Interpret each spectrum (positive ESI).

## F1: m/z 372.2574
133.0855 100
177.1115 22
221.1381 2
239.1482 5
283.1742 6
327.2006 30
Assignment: Ion formula probably C16H38NO8+. Retention 196 s.
Structure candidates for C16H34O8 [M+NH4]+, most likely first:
- CCOCCOCCOCCOCCOCCOCCOCCO (0.24)
- CCC(O)COCCOCCOCCOCCOCCOCCO (0.05)
- other (0.71)
Peaks:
- 133.0855 = C6H13O3+
- 177.1115 = C8H17O4+
- 239.1482 = C10H23O6+
- 283.1742 = C12H27O7+ loss of C4H11NO
- 327.2006 = C14H31O8+ loss of C2H7N

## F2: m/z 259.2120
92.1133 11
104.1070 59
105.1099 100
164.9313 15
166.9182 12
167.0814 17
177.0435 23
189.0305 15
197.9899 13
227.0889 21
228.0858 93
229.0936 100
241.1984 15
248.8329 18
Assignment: Fragments with one fitting formula: 104.1070 C5H14NO+. Possible markers: 104.1070 (choline). Retention 198 s.

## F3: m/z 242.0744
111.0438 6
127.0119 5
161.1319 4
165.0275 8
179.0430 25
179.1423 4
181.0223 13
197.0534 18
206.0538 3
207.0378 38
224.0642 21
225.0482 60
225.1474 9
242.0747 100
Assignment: Ion formula probably C12H15ClNO2+. The selected precursor is its M+2 isotope peak. Retention 283 s.

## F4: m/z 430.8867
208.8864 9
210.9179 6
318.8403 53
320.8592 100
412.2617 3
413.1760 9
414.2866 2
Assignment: Reads as inorganic or metal-containing ion. Retention 313 s.

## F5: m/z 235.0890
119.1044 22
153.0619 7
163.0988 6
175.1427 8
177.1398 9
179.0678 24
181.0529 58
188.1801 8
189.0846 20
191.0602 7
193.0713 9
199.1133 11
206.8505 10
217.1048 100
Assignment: Precursor loses HCl to 199.1133, CH2O2 to 189.0846. Retention 358 s.

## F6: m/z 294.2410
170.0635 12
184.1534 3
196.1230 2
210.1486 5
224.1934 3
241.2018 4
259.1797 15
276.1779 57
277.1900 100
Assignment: The ion is C18H32NO2+. A better scan would help confirm this. Some main peaks are unassigned, so the spectrum may be mixed. Retention 394 s.

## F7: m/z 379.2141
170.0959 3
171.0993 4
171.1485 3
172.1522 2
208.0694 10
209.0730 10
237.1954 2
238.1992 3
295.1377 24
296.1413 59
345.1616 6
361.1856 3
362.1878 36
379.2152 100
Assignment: Precursor loses NH3 to 362.1878. Fragments with one fitting formula: 170.0959 C12H12N+. Ranked ion formulas (unconfirmed): C19H31N4O2S+ (score 0.41, explains 69%). Retention 413 s.

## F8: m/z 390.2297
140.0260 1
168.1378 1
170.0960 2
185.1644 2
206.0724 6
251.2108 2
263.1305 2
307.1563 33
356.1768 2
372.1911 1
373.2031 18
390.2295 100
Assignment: Precursor loses NH3 to 373.2031. Fragments with one fitting formula: 170.0960 C12H12N+. Ranked ion formulas (unconfirmed): C22H33ClN3O+ (score 0.26, explains 90%). Retention 416 s.

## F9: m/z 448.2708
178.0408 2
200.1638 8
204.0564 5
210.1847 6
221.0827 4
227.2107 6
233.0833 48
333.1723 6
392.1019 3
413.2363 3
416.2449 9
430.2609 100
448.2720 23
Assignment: Ion formula probably C25H39ClN3O2+. Retention 467 s.
Peaks:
- 200.1638 = C11H22NO2+
- 204.0564 = C12H11ClN+
- 210.1847 = C13H24NO+
- 227.2107 = C13H27N2O+
- 233.0833 = C13H14ClN2+
- 333.1723 = C19H26ClN2O+
- 416.2449 = C24H35ClN3O+ loss of CH4O
- 430.2609 = C25H37ClN3O+ loss of H2O
- 448.2720 = C25H39ClN3O2+ precursor

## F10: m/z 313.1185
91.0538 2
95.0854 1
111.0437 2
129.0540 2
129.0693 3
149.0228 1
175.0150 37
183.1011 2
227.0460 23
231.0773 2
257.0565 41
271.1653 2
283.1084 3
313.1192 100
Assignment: Precursor loses C4H8 to 257.0565. Ranked ion formulas (unconfirmed): C15H22O5P+ (score 0.62, explains 90%). The first would be C15H21O5P as [M+H]+. Assuming C15H22O5P+: peaks explained: 283.1084 C14H20O4P+, 257.0565 C11H14O5P+, 231.0773 C10H16O4P+, 227.0460 C10H12O4P+, 175.0150 C6H8O4P+, 129.0693 C10H9+, 111.0437 C6H7O2+, 91.0538 C7H7+. Retention 634 s.

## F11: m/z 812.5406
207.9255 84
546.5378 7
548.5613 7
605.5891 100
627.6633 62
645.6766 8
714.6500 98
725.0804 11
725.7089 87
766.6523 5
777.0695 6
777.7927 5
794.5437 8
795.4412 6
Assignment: Ion formula probably C44H79NO10P+. A better scan would help confirm this. Some main peaks are unassigned, so the spectrum may be mixed. Retention 674 s.

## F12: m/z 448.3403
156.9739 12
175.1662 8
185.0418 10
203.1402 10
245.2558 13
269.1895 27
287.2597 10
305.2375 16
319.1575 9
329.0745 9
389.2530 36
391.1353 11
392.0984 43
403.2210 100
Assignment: Ion formula probably C27H46NO4+. Retention 885 s.

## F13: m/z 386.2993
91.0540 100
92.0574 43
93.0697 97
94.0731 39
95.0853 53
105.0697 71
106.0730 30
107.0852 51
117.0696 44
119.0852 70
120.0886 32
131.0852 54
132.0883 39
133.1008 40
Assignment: Fragments with one fitting formula: 133.1008 C10H13+, 131.0852 C10H11+, 119.0852 C9H11+, 117.0696 C9H9+, 107.0852 C8H11+, 105.0697 C8H9+, 95.0853 C7H11+, 93.0697 C7H9+, 91.0540 C7H7+. Possible markers: 91.0540 (benzyl or tropylium). Ranked ion formulas (unconfirmed): C20H40N3O4+ (score 0.34, explains 84%). Retention 887 s.

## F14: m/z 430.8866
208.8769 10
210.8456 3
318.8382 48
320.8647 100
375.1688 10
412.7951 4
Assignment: Reads as inorganic or metal-containing ion. A better scan would help confirm this. Retention 981 s.

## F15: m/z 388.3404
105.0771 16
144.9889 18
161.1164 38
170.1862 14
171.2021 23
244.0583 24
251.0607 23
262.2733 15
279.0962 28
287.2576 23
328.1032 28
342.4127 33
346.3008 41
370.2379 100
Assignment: The ion is C22H46NO4+. A better scan would help confirm this. Retention 1203 s.

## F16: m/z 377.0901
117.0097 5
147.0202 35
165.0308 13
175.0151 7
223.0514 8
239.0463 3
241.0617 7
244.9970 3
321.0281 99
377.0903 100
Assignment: Reads as metal adduct ion. Retention 1215 s.

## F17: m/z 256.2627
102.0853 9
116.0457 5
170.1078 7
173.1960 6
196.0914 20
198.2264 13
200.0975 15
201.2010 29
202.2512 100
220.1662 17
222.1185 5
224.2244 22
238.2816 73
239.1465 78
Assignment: Ion formula probably C16H34NO+. A better scan would help confirm this. Retention 1235 s.

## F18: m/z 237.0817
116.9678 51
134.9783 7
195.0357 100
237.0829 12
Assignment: Likely calcium adduct ion: CaC8H21O3S+. Retention 1537 s.

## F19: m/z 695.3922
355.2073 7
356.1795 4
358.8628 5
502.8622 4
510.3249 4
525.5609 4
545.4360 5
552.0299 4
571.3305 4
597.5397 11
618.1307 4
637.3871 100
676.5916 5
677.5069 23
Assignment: Ranked ion formulas (unconfirmed): C32H59N2O14+ (score 0.10, explains 42%). Retention 1570 s.

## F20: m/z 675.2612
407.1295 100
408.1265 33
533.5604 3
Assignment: Ranked ion formulas (unconfirmed): C32H44NaO14+ (score 0.14, explains 69%). Retention 1644 s.

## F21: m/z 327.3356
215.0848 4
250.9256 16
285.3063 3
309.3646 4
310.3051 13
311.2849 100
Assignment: Ion formula probably C20H43N2O+. Some main peaks are unassigned, so the spectrum may be mixed. Retention 1662 s.

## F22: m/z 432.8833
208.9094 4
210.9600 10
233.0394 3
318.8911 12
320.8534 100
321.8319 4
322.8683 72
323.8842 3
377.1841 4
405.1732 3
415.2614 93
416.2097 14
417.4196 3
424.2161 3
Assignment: Reads as inorganic or metal-containing ion. A better scan would help confirm this. Retention 1714 s.

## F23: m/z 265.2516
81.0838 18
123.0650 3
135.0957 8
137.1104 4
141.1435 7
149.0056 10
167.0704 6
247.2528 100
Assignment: The ion is C18H33O+. A better scan would help confirm this. Some main peaks are unassigned, so the spectrum may be mixed. Retention 1746 s.

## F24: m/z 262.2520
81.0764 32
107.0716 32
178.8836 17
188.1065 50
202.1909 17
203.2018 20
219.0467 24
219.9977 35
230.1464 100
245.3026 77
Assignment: Ion formula probably C18H32N+. This ion alone may not settle the call. Retention 1804 s.

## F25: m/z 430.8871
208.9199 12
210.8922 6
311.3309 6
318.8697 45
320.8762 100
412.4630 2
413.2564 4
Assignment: Reads as inorganic or metal-containing ion. Retention 1818 s.

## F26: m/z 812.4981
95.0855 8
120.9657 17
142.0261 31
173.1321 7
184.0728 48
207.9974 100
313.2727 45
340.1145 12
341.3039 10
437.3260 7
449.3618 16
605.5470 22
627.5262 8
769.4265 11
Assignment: Fragments with one fitting formula: 173.1321 C13H17+, 95.0855 C7H11+. Retention 1867 s.

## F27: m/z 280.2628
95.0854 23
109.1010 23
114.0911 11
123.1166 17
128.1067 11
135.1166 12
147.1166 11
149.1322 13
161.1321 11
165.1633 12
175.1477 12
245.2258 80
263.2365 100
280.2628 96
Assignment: Likely the lipid FA 18:2 amide (C18H33NO, [M+H]+). Retention 1897 s.
Peaks:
- 95.0854 = C7H11+
- 109.1010 = C8H13+
- 114.0911 = C6H12NO+
- 123.1166 = C9H15+
- 128.1067 = C7H14NO+
- 135.1166 = C10H15+
- 147.1166 = C11H15+
- 149.1322 = C11H17+
- 165.1633 = C12H21+
- 245.2258 = C18H29+ loss of H2O + NH3
- 263.2365 = C18H31O+ loss of NH3
- 280.2628 = C18H34NO+ precursor

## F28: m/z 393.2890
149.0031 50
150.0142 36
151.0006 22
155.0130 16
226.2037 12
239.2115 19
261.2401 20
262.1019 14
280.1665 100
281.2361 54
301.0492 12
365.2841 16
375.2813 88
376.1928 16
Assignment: Unknown. Retention 1903 s.

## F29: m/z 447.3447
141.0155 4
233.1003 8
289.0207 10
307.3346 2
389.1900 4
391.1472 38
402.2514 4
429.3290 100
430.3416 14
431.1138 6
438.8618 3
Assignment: Ion formula probably C28H47O4+. Retention 1987 s.

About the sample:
Organism or sample type: Mus musculus
MS platform: LTQ Orbitrap Velos
Treatment: wild-type West Nile virus
Extract: MPLEx chloroform/methanol, lipid phase
Method: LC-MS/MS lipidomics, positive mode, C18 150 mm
Material: brain cortex
Time: 2 days
Strain: C57BL/6J
Data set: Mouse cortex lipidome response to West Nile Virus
Keywords: omics, lipidomics, WNV
